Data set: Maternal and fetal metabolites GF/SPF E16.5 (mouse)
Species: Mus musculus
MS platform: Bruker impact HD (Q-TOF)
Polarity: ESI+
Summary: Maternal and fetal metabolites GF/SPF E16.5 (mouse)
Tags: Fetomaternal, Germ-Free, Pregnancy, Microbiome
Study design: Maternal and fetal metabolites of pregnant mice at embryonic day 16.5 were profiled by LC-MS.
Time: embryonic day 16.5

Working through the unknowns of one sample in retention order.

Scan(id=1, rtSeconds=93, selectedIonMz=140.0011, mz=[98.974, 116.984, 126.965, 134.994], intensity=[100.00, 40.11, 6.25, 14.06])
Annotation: Reads as inorganic or metal-containing ion. This scan alone may not settle the call. (p = 0.77)

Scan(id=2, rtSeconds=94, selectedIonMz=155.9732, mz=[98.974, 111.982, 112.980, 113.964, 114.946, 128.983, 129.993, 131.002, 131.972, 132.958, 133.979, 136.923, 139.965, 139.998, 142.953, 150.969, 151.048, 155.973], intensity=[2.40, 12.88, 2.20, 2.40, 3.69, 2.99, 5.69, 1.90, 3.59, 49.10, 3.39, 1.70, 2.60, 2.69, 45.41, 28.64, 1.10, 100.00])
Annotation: Reads as inorganic or metal-containing ion. (p = 0.80)

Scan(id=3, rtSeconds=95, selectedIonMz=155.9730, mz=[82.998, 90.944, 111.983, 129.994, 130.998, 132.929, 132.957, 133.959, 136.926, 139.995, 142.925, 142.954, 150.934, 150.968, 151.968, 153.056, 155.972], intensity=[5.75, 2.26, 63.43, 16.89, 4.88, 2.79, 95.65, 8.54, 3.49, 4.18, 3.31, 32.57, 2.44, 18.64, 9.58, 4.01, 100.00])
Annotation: Reads as inorganic or metal-containing ion. (p = 0.80)

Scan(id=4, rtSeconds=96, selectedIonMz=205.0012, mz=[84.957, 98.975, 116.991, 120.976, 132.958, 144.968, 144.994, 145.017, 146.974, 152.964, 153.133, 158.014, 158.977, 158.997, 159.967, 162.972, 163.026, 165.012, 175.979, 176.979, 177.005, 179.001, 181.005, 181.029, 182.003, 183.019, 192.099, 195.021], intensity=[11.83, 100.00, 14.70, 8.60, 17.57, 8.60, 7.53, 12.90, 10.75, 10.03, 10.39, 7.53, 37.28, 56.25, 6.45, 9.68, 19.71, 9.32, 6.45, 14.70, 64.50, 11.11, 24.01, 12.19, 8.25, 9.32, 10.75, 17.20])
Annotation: Ion formula probably C6H6ClN2O4+. This scan alone may not settle the call.

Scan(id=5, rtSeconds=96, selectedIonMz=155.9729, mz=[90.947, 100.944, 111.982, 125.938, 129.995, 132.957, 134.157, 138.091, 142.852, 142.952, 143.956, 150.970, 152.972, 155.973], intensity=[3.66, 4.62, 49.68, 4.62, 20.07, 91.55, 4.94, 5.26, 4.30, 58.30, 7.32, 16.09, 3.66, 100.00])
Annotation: Reads as inorganic or metal-containing ion. (p = 0.80)

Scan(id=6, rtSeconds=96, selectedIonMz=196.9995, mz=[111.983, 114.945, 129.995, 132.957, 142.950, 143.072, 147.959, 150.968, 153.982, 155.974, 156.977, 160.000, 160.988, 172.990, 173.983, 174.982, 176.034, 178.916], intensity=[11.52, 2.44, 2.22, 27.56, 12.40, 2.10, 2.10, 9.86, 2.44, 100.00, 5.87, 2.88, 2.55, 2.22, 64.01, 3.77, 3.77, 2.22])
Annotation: Reads as inorganic or metal-containing ion. (p = 0.80)

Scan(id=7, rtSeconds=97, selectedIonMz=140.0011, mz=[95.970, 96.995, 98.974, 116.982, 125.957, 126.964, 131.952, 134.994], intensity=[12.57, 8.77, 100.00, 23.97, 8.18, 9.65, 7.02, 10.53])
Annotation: Reads as inorganic or metal-containing ion. (p = 0.80)

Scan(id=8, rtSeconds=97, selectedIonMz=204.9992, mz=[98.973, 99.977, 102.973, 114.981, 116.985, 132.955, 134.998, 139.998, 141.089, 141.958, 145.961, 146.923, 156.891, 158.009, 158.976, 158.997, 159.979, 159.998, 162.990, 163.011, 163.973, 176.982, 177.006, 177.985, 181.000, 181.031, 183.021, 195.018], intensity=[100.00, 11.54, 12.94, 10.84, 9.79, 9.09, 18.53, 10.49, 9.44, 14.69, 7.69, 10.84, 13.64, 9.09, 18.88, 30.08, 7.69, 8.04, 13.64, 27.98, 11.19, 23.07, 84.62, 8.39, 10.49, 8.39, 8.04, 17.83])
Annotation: C6H6ClN2O4+; most likely C6H5ClN2O4 as [M+H]+. No structure assigned. This scan alone may not settle the call. (p = 0.74).
Peak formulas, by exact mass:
- 177.006 = C5H6ClN2O3+ (loss of CO)
- 176.982 = C5H4ClNO4+•
- 163.973 = C4H3ClNO4+ (loss of C2H3N)
- 162.990 = C4H4ClN2O3+ (loss of C2H2O)
- 116.985 = C3H2ClN2O+ (loss of C3H4O3)
- 114.981 = C4H2ClNO+•
- 98.973 = C3ClN2+

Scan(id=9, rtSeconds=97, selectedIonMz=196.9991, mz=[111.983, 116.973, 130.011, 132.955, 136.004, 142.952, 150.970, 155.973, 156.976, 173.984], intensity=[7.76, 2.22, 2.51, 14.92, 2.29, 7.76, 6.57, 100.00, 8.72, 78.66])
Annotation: Reads as inorganic or metal-containing ion. (p = 0.80)

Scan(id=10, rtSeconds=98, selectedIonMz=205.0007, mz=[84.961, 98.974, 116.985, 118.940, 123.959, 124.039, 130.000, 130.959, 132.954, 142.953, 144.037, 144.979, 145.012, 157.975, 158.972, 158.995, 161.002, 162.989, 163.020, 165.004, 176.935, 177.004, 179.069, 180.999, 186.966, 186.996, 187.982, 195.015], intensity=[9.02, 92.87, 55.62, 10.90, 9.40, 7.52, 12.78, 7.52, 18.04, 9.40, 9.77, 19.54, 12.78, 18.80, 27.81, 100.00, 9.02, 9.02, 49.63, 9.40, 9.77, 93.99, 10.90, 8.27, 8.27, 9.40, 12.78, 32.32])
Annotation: C6H6ClN2O4+; most likely C6H5ClN2O4 as [M+H]+. No structure assigned. (p = 0.79).
Peak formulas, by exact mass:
- 162.989 = C4H4ClN2O3+ (loss of C2H2O)
- 158.995 = C5H4ClN2O2+ (loss of CH2O2)
- 158.972 = C5H2ClNO3+•
- 144.979 = C4H2ClN2O2+ (loss of C2H4O2)
- 130.000 = C3H2N2O4+•
- 124.039 = C6H6NO2+ (loss of ClNO2)
- 116.985 = C3H2ClN2O+ (loss of C3H4O3)
- 98.974 = C3ClN2+

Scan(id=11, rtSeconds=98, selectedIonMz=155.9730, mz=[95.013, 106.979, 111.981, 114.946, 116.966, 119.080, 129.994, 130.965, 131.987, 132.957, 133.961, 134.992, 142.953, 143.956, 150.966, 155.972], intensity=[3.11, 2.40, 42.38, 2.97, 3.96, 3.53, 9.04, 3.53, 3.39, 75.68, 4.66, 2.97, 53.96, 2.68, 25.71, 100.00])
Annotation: Reads as inorganic or metal-containing ion. (p = 0.80)

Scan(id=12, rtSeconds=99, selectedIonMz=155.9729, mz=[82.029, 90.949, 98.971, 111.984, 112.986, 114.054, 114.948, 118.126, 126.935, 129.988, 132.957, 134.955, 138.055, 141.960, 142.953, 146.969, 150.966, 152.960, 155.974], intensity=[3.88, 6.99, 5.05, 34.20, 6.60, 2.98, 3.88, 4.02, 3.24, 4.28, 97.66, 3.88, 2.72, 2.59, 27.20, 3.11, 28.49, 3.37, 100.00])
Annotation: Reads as inorganic or metal-containing ion. (p = 0.80)

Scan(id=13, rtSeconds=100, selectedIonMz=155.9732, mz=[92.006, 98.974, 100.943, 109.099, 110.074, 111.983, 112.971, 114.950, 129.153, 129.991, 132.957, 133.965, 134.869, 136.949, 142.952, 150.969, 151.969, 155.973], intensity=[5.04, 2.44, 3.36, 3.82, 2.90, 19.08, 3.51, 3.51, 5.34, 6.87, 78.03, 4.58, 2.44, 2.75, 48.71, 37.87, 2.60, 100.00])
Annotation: Reads as inorganic or metal-containing ion. (p = 0.80)

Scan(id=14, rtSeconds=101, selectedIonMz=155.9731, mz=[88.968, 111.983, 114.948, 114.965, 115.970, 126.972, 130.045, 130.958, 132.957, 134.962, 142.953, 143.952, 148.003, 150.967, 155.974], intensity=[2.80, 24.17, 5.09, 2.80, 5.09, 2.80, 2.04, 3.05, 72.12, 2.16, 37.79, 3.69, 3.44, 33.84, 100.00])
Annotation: Reads as inorganic or metal-containing ion. (p = 0.80)

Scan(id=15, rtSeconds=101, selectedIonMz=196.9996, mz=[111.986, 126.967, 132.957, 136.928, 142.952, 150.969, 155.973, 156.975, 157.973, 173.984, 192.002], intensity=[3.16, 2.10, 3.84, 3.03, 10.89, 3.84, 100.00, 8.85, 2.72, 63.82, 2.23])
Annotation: Reads as inorganic or metal-containing ion. (p = 0.80)

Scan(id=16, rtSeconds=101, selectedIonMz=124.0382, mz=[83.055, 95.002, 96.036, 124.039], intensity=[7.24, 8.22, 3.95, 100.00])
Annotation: Ion formula probably C6H6NO2+. This scan alone may not settle the call.

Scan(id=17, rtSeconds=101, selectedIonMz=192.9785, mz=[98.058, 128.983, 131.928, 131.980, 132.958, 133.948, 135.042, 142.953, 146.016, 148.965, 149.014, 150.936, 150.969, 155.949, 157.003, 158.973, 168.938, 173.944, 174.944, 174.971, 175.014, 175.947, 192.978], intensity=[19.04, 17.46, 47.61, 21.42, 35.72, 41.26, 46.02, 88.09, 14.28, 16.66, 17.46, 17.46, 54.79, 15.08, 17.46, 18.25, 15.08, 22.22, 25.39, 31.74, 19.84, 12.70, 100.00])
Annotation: Neutral losses: C2H2O to 150.969, C2H4O2 to 132.958.

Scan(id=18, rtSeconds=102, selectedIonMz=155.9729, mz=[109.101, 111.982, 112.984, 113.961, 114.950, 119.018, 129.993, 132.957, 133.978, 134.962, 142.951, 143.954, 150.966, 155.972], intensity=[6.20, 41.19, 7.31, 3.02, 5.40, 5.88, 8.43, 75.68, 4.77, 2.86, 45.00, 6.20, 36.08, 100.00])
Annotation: Reads as inorganic or metal-containing ion. (p = 0.80)

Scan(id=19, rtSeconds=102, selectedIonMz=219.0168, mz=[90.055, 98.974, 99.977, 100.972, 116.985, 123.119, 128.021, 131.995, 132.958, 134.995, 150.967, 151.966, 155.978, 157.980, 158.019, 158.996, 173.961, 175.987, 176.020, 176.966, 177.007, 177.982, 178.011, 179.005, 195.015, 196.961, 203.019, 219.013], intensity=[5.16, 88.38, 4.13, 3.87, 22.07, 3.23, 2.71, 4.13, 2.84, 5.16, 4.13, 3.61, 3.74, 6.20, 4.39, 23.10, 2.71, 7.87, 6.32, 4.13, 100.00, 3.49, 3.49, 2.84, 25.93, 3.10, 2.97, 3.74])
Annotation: Reads as metal adduct ion. (p = 0.79)
